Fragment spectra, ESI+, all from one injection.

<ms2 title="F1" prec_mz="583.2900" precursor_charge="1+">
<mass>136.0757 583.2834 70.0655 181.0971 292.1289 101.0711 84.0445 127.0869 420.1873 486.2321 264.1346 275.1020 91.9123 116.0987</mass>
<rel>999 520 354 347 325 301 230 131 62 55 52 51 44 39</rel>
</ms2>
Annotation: By mass alone: 136.0757 C8H10NO+, 127.0869 C6H11N2O+, 101.0711 C4H9N2O+, 84.0445 C4H6NO+, 70.0655 C4H8N+. No confident formula. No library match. RT = 74 s

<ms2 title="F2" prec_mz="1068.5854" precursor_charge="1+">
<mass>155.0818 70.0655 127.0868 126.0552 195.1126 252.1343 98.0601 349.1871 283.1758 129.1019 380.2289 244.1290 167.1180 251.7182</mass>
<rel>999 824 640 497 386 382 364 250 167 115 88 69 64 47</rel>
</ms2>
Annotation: By mass alone: 167.1180 C9H15N2O+, 155.0818 C7H11N2O2+, 127.0868 C6H11N2O+, 126.0552 C6H8NO2+, 98.0601 C5H8NO+, 70.0655 C4H8N+. No confident formula. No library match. RT = 75 s

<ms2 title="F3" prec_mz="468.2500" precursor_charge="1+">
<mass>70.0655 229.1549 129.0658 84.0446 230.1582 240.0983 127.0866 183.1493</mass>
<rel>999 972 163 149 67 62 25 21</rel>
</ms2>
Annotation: By mass alone: 129.0658 C5H9N2O2+, 84.0446 C4H6NO+, 70.0655 C4H8N+. Tentative formulas, best first: C26H34N3O5+ (83% of fragment height). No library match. RT = 91 s

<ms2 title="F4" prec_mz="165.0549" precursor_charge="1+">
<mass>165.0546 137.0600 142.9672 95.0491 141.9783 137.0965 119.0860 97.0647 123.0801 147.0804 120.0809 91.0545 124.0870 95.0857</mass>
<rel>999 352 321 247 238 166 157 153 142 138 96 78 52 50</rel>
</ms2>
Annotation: Losses from the precursor: CO to 137.0600, C2H2O3 to 91.0545. By mass alone: 95.0491 C6H7O+, 91.0545 C7H7+. No confident formula. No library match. RT = 95 s

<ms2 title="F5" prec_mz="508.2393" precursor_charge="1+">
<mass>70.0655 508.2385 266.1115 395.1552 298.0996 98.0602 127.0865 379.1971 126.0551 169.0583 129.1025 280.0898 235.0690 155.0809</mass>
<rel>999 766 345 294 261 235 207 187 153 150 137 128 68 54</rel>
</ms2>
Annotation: Ion formula probably C21H35N5NaO8+. Another ion of the same compound would help confirm this. Confidence 0.53. RT = 96 s.
Fragment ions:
  70.0655: C4H8N+
  98.0602: C5H8NO+
  126.0551: C6H8NO2+
  127.0865: C6H11N2O+
  129.1025: C6H13N2O+
  155.0809: C7H11N2O2+
  169.0583: C5H10N2NaO3+
  235.0690: C9H12N2NaO4+
  266.1115: C10H17N3NaO4+
  508.2385: precursor

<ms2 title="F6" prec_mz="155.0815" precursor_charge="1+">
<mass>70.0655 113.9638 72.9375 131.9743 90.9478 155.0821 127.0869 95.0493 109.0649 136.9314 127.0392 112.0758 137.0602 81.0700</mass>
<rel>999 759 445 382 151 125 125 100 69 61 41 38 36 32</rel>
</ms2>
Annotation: Likely Cyclo-prolylglycine, O=C1NCC(=O)N2CCCC12 or a close isomer (C7H10N2O2, [M+H]+). Some main peaks are unassigned, so the spectrum may be mixed. RT = 107 s

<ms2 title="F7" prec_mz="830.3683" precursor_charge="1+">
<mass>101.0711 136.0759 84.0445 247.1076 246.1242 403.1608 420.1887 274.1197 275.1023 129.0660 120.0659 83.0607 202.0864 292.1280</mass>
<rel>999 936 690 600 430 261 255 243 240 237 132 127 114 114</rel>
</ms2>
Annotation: By mass alone: 136.0759 C8H10NO+, 129.0660 C5H9N2O2+, 120.0659 C4H10NO3+, 101.0711 C4H9N2O+, 84.0445 C4H6NO+, 83.0607 C4H7N2+. No confident formula. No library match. RT = 114 s

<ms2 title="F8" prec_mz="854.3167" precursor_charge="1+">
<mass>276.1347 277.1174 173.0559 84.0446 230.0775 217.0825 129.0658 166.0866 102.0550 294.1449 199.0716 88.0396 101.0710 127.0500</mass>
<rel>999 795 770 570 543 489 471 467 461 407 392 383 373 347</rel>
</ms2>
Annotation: Ion formula probably C34H48N9O17+. Confidence 0.80. RT = 124 s.
Fragment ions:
  84.0446: C4H6NO+
  88.0396: C3H6NO2+
  101.0710: C4H9N2O+
  102.0550: C4H8NO2+
  127.0500: C5H7N2O2+
  129.0658: C5H9N2O2+
  166.0866: C9H12NO2+
  173.0559: C6H9N2O4+
  199.0716: C8H11N2O4+
  276.1347: C14H18N3O3+
  277.1174: C14H17N2O4+

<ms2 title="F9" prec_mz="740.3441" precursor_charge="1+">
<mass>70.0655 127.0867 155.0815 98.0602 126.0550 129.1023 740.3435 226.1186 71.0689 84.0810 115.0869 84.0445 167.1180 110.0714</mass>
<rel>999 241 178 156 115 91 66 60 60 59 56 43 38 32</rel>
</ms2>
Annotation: C30H51N7NaO13+; most likely C30H51N7O13 as [M+Na]+. No structure assigned. Another ion of the same compound would help confirm this. Confidence 0.75. RT = 139 s.
Fragment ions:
  70.0655: C4H8N+
  84.0445: C4H6NO+
  84.0810: C5H10N+
  98.0602: C5H8NO+
  115.0869: C5H11N2O+
  126.0550: C6H8NO2+
  127.0867: C6H11N2O+
  129.1023: C6H13N2O+
  155.0815: C7H11N2O2+
  226.1186: C10H16N3O3+
  740.3435: precursor

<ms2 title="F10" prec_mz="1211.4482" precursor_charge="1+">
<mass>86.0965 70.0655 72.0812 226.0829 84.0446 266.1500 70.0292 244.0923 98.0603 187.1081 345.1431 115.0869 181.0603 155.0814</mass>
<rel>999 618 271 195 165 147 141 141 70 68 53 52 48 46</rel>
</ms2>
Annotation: By mass alone: 115.0869 C5H11N2O+, 98.0603 C5H8NO+, 86.0965 C5H12N+, 84.0446 C4H6NO+, 72.0812 C4H10N+, 70.0655 C4H8N+, 70.0292 C3H4NO+. No confident formula. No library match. RT = 147 s

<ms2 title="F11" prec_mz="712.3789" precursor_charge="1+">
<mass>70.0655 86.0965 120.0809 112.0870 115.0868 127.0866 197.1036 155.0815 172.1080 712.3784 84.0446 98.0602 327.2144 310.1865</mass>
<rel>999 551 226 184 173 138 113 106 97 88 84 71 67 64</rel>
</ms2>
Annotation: By mass alone: 172.1080 C7H14N3O2+, 155.0815 C7H11N2O2+, 127.0866 C6H11N2O+, 120.0809 C8H10N+, 115.0868 C5H11N2O+, 112.0870 C5H10N3+, 98.0602 C5H8NO+, 86.0965 C5H12N+, 84.0446 C4H6NO+, 70.0655 C4H8N+. No confident formula. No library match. RT = 158 s

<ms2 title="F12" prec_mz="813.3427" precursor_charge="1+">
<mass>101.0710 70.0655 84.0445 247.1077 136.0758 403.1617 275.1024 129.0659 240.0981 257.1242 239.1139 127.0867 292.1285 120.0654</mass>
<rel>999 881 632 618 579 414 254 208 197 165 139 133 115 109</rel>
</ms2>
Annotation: By mass alone: 136.0758 C8H10NO+, 129.0659 C5H9N2O2+, 127.0867 C6H11N2O+, 120.0654 C4H10NO3+, 101.0710 C4H9N2O+, 84.0445 C4H6NO+, 70.0655 C4H8N+. No confident formula. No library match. RT = 159 s

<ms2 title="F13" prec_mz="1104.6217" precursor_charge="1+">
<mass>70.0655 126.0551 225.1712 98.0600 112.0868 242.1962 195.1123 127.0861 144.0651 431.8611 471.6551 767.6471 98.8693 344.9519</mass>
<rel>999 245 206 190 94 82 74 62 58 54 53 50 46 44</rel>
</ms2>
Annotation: By mass alone: 144.0651 C6H10NO3+, 126.0551 C6H8NO2+, 112.0868 C5H10N3+, 70.0655 C4H8N+. No confident formula. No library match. RT = 166 s

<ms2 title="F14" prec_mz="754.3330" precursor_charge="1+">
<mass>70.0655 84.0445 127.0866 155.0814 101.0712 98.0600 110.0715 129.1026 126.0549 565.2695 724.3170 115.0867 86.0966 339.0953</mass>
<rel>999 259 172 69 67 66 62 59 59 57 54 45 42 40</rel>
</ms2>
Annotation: By mass alone: 129.1026 C6H13N2O+, 127.0866 C6H11N2O+, 126.0549 C6H8NO2+, 101.0712 C4H9N2O+, 98.0600 C5H8NO+, 84.0445 C4H6NO+, 70.0655 C4H8N+. Tentative formulas, best first: C42H48N3O10+ (92% of fragment height). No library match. RT = 170 s

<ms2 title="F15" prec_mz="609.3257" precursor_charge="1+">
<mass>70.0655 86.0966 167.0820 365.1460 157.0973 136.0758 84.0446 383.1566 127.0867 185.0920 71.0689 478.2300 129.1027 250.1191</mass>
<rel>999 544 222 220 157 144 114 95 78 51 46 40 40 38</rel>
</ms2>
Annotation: Ion formula probably C28H45N6O9+. Another ion of the same compound would help confirm this. Confidence 0.67. RT = 171 s.
Fragment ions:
  70.0655: C4H8N+
  84.0446: C4H6NO+
  86.0966: C5H12N+
  127.0867: C6H11N2O+
  136.0758: C8H10NO+
  157.0973: C7H13N2O2+
  167.0820: C8H11N2O2+
  185.0920: C8H13N2O3+
  365.1460: C16H21N4O6+
  383.1566: C16H23N4O7+

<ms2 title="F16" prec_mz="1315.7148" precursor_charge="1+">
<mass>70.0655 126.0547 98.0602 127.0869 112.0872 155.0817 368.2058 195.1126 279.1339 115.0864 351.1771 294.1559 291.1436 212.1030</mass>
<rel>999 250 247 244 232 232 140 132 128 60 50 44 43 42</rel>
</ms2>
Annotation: By mass alone: 155.0817 C7H11N2O2+, 127.0869 C6H11N2O+, 115.0864 C5H11N2O+, 98.0602 C5H8NO+, 70.0655 C4H8N+. No confident formula. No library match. RT = 171 s

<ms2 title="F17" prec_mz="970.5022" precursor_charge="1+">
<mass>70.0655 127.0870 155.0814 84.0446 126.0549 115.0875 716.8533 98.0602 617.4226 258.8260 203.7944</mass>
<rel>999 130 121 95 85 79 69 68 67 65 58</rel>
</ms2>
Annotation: By mass alone: 127.0870 C6H11N2O+, 126.0549 C6H8NO2+, 98.0602 C5H8NO+, 84.0446 C4H6NO+, 70.0655 C4H8N+. No confident formula. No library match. RT = 173 s

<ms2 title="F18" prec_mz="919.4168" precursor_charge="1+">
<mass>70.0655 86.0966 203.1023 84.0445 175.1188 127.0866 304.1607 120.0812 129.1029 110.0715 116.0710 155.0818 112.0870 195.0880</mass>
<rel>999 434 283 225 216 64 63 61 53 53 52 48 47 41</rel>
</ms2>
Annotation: By mass alone: 129.1029 C6H13N2O+, 127.0866 C6H11N2O+, 120.0812 C8H10N+, 116.0710 C5H10NO2+, 86.0966 C5H12N+, 84.0445 C4H6NO+, 70.0655 C4H8N+. No confident formula. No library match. RT = 175 s

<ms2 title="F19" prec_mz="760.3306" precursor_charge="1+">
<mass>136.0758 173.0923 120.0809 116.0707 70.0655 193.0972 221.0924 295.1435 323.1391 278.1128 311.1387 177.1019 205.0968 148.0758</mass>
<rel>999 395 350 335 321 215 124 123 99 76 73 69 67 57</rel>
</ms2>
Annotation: By mass alone: 173.0923 C7H13N2O3+, 136.0758 C8H10NO+, 120.0809 C8H10N+, 116.0707 C5H10NO2+, 70.0655 C4H8N+. No confident formula. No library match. RT = 177 s

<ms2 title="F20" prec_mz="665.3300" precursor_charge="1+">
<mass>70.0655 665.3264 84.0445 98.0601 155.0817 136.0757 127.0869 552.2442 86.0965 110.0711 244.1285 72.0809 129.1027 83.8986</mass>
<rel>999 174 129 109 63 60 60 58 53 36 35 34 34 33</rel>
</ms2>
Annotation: C32H46N6NaO8+; most likely C32H46N6O8 as [M+Na]+. No structure assigned. This scan alone may not settle the call. Confidence 0.77. RT = 177 s.
Fragment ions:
  70.0655: C4H8N+
  84.0445: C4H6NO+
  86.0965: C5H12N+
  98.0601: C5H8NO+
  127.0869: C6H11N2O+
  136.0757: C8H10NO+
  155.0817: C7H11N2O2+
  665.3264: precursor
Ranked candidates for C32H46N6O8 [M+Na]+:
  0.06 CCC(C)C(NC(=O)C1CCCN1C(=O)CNC(=O)C1CCCN1C(=O)C1CCCN1C(=O)C(N)Cc1ccc(O)cc1)C(=O)O (in silico)
  0.04 CC(C)CC(NC(=O)C1CCCN1C(=O)CNC(=O)C1CCCN1C(=O)C1CCCN1C(=O)C(N)Cc1ccc(O)cc1)C(=O)O (in silico)
  0.90 something else

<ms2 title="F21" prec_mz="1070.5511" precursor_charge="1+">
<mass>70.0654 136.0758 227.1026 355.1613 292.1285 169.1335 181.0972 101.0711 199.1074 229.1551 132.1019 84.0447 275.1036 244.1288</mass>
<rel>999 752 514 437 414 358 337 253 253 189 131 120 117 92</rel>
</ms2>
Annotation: By mass alone: 136.0758 C8H10NO+, 132.1019 C6H14NO2+, 101.0711 C4H9N2O+, 84.0447 C4H6NO+, 70.0654 C4H8N+. No confident formula. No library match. RT = 179 s

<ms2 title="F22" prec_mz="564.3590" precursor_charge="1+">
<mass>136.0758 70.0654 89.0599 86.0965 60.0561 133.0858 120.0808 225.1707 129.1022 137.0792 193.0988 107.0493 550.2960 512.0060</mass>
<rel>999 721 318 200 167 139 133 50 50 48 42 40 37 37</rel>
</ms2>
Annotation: The ion is C24H54NO13+. Likely class: Organooxygen compounds. This scan alone may not settle the call. Confidence 0.96. RT = 179 s.
Fragment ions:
  89.0599: C4H9O2+
  133.0858: C6H13O3+

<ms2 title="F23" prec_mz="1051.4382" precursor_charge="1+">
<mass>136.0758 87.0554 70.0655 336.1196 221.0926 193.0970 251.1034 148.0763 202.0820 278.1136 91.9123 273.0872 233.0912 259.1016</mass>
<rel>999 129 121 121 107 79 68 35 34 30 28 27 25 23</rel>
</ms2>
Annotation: By mass alone: 136.0758 C8H10NO+, 87.0554 C3H7N2O+, 70.0655 C4H8N+. No confident formula. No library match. RT = 182 s

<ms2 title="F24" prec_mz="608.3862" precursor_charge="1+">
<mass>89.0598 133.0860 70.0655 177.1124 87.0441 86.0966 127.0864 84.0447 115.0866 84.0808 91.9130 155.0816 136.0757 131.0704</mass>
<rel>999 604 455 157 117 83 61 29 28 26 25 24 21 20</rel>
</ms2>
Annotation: Ion formula probably C26H58NO14+. Confidence 0.78. RT = 183 s.
Fragment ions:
  87.0441: C4H7O2+
  89.0598: C4H9O2+
  133.0860: C6H13O3+
  177.1124: C8H17O4+

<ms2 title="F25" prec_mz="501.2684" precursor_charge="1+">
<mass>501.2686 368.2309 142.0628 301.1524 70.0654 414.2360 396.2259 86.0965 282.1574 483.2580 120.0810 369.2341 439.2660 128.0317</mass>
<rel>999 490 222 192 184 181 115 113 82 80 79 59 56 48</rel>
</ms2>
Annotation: Ion formula probably C24H38N4NaO6+. Confidence 0.51. RT = 186 s.
Fragment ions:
  70.0654: C4H8N+
  86.0965: C5H12N+
  120.0810: C8H10N+
  128.0317: C3H7NNaO3+
  142.0628: C8H9NNa+
  282.1574: C15H21N3NaO+
  301.1524: C15H22N2NaO3+
  368.2309: C20H31N3NaO2+
  396.2259: C21H31N3NaO3+
  414.2360: C21H33N3NaO4+ (C3H5NO2 lost)
  483.2580: C24H36N4NaO5+ (H2O lost)
  501.2686: precursor

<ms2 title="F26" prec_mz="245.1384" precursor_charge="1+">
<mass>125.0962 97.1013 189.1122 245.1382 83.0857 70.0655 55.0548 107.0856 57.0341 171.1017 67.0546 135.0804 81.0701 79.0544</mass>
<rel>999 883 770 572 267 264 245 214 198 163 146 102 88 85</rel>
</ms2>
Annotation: Losses from the precursor: C6H10O5 to 83.0857. By mass alone: 171.1017 C9H15O3+, 125.0962 C8H13O+, 107.0856 C8H11+, 97.1013 C7H13+, 83.0857 C6H11+, 81.0701 C6H9+, 79.0544 C6H7+, 70.0655 C4H8N+, 67.0546 C5H7+, 57.0341 C3H5O+, 55.0548 C4H7+. No confident formula. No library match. RT = 188 s

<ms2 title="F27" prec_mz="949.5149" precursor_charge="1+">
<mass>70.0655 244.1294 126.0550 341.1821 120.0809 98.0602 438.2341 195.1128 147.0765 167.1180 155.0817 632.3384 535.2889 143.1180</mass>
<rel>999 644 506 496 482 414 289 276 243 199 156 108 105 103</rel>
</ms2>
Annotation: Ion formula probably C47H69N10O11+. Confidence 0.54. RT = 188 s.
Fragment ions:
  70.0655: C4H8N+
  98.0602: C5H8NO+
  120.0809: C8H10N+
  126.0550: C6H8NO2+
  143.1180: C7H15N2O+
  147.0765: C5H11N2O3+
  155.0817: C7H11N2O2+
  167.1180: C9H15N2O+
  195.1128: C10H15N2O2+

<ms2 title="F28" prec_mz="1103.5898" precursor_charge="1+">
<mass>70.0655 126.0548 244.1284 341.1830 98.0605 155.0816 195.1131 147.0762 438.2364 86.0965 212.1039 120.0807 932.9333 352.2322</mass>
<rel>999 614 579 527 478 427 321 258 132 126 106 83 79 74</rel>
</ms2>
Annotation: By mass alone: 155.0816 C7H11N2O2+, 147.0762 C5H11N2O3+, 120.0807 C8H10N+, 98.0605 C5H8NO+, 86.0965 C5H12N+, 70.0655 C4H8N+. No confident formula. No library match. RT = 190 s

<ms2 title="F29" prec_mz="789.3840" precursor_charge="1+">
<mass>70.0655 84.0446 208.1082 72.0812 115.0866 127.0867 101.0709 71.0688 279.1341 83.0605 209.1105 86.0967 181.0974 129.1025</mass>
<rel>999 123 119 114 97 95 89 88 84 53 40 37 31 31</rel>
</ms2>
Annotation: By mass alone: 127.0867 C6H11N2O+, 115.0866 C5H11N2O+, 101.0709 C4H9N2O+, 84.0446 C4H6NO+, 83.0605 C4H7N2+, 72.0812 C4H10N+, 70.0655 C4H8N+. No confident formula. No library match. RT = 191 s

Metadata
Source: Homo sapiens
Mass spectrometer: Q Exactive
Extract: 80% methanol
Time: 16:00 h
Material: saliva
Data set: SEED - Saliva Dataset
Tags: saliva, human, SEED
Accession: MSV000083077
